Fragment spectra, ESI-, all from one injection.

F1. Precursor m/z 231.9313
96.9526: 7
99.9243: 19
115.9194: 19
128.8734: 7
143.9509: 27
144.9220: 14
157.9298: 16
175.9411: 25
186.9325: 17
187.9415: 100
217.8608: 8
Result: Likely inorganic or metal-containing ion. Observed at 12.0 min. Energy setting: 21.5.

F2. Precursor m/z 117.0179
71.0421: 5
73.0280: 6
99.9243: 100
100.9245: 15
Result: Likely inorganic or metal-containing ion. The spectrum may be mixed. Observed at 12.0 min. Energy setting: 21.5.

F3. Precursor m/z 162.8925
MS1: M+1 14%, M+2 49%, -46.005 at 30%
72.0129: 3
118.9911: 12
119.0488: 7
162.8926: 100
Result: Likely inorganic or metal-containing ion. This scan alone may not settle the call. Observed at 11.9 min. Energy setting: 21.5.

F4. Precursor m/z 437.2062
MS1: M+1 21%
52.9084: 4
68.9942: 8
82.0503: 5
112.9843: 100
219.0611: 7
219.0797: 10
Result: Best ion formula, uncertain: C23H30N2NaO5-. Another ion of the same compound would help confirm this. Observed at 12.0 min. Energy setting: 21.5.

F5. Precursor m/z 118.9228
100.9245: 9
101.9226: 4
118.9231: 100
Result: Likely inorganic or metal-containing ion. This scan alone may not settle the call. The spectrum may be mixed. Observed at 11.9 min. Energy setting: 21.5.

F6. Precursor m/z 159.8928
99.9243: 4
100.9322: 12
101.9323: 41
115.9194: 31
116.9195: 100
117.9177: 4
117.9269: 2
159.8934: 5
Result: Likely inorganic or metal-containing ion. The spectrum may be mixed. Observed at 11.9 min. Energy setting: 21.5.

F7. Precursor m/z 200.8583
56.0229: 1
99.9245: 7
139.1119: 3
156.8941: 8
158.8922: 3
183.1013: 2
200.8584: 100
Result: Likely inorganic or metal-containing ion. Observed at 11.9 min. Energy setting: 21.5.

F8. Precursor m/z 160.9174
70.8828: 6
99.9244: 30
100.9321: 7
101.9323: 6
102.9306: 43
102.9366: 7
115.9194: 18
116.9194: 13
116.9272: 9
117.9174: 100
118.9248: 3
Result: Likely inorganic or metal-containing ion. The spectrum may be mixed. Observed at 11.9 min. Energy setting: 21.5.

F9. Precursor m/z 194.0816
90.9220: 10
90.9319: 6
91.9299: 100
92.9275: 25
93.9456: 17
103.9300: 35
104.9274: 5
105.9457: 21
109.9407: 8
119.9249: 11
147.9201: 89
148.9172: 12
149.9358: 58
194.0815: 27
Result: Likely inorganic or metal-containing ion. The spectrum may be mixed. Observed at 11.9 min. Energy setting: 21.5.

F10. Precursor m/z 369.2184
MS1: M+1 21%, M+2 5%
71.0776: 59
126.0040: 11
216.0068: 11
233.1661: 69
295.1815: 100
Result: Best ion formula, uncertain: C22H29N2O3-. This scan alone may not settle the call. Observed at 12.0 min. Energy setting: 21.5.
Fragment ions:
  233.1661 C14H21N2O-
  295.1815 C19H23N2O-

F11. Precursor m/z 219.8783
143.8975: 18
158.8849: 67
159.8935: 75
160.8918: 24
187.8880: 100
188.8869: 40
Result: Likely inorganic or metal-containing ion. Observed at 12.0 min. Energy setting: 21.5.

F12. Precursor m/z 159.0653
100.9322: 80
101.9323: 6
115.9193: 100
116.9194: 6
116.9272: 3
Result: Likely inorganic or metal-containing ion. The spectrum may be mixed. Observed at 12.0 min. Energy setting: 21.5.

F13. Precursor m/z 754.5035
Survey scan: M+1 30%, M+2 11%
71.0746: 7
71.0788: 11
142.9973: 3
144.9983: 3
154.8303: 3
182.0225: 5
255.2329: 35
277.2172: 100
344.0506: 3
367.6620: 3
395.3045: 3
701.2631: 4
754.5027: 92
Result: Ranked ion formulas (unconfirmed): C41H73NO9P- (59% of fragment height). If right, neutral C41H74NO9P, [M-H]-. If C41H73NO9P-: assigned ions: 277.2172 C18H29O2-, 255.2329 C16H31O2-, 182.0225 C4H9NO5P-. Observed at 11.9 min. Energy setting: 21.5.

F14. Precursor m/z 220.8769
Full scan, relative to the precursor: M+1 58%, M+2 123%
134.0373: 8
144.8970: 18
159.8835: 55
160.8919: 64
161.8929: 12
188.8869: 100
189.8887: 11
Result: Likely inorganic or metal-containing ion. Observed at 12.0 min. Energy setting: 21.5.

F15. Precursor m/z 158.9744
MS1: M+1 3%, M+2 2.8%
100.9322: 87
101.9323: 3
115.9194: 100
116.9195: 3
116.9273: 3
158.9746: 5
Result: Likely inorganic or metal-containing ion. Observed at 12.0 min. Energy setting: 21.5.

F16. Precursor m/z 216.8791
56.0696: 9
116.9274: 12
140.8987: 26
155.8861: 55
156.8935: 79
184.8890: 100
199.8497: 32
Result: Likely inorganic or metal-containing ion. Observed at 12.0 min. Energy setting: 21.5.

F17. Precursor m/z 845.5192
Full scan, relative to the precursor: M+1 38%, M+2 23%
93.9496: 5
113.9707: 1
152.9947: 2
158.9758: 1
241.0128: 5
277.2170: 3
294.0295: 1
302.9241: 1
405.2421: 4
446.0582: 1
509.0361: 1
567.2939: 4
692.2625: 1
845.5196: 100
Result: The ion is C44H78O13P-. Observed at 11.9 min. Energy setting: 21.5.
Fragment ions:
  241.0128 C6H10O8P-
  277.2170 C18H29O2-
  294.0295 C13H11O6P-•
  405.2421 C20H38O6P-
  567.2939 C26H48O11P-
  845.5196 precursor

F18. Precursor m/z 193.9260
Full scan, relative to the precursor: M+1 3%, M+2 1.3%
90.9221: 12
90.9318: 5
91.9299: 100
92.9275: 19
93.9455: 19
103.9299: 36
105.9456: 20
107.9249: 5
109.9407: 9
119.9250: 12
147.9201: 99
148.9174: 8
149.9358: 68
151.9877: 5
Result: Likely inorganic or metal-containing ion. Observed at 11.9 min. Energy setting: 21.5.

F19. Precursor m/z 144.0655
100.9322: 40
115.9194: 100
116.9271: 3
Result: Likely inorganic or metal-containing ion. Observed at 11.9 min. Energy setting: 21.5.

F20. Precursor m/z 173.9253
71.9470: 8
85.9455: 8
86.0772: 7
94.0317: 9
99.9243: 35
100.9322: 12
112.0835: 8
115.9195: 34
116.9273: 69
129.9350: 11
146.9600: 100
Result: Likely inorganic or metal-containing ion. Observed at 11.9 min. Energy setting: 21.5.

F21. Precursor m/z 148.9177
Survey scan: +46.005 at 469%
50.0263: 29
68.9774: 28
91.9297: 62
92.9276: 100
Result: Likely inorganic or metal-containing ion. Observed at 11.9 min. Energy setting: 21.5.

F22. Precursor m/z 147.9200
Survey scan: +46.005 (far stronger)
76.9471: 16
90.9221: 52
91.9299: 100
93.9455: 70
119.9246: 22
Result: Likely inorganic or metal-containing ion. Observed at 11.9 min. Energy setting: 21.5.

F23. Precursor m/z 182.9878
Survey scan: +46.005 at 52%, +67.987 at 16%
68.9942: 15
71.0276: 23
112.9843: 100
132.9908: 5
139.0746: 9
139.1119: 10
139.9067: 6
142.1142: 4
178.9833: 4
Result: Likely inorganic or metal-containing ion. Observed at 11.9 min. Energy setting: 21.5.

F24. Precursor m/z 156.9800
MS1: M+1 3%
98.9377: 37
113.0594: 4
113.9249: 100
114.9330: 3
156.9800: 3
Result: Likely inorganic or metal-containing ion. Observed at 12.0 min. Energy setting: 21.5.

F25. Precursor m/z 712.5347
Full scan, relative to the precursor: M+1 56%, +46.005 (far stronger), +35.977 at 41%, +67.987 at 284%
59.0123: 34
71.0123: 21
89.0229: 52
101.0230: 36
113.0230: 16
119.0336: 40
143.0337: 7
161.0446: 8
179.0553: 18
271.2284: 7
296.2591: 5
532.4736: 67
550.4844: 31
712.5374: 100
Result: The ion is C40H74NO9-. Observed at 11.9 min. Energy setting: 21.5.

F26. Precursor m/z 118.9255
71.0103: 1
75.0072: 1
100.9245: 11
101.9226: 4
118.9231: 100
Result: Likely inorganic or metal-containing ion. The spectrum may be mixed. Observed at 11.9 min. Energy setting: 21.5.

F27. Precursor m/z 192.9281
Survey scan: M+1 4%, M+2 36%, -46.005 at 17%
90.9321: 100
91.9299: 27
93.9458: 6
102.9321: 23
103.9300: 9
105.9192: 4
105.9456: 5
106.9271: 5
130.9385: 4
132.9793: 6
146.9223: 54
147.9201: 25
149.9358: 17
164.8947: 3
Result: Likely inorganic or metal-containing ion. Observed at 11.9 min. Energy setting: 21.5.

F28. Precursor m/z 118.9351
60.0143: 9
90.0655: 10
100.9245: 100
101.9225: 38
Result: Likely inorganic or metal-containing ion. The spectrum may be mixed. Observed at 12.0 min. Energy setting: 21.5.

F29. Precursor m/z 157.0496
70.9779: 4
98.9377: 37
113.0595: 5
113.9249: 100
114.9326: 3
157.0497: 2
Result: Likely inorganic or metal-containing ion. The spectrum may be mixed. Observed at 11.9 min. Energy setting: 21.5.

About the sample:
Species: Solanum lycopersicum
MS platform: Thermo Q Exactive Plus Orbitrap
Method: C30 reversed phase, negative mode
Treatment: control (no waterlogging)
Material: roots
Strain: Moneymaker
Extract: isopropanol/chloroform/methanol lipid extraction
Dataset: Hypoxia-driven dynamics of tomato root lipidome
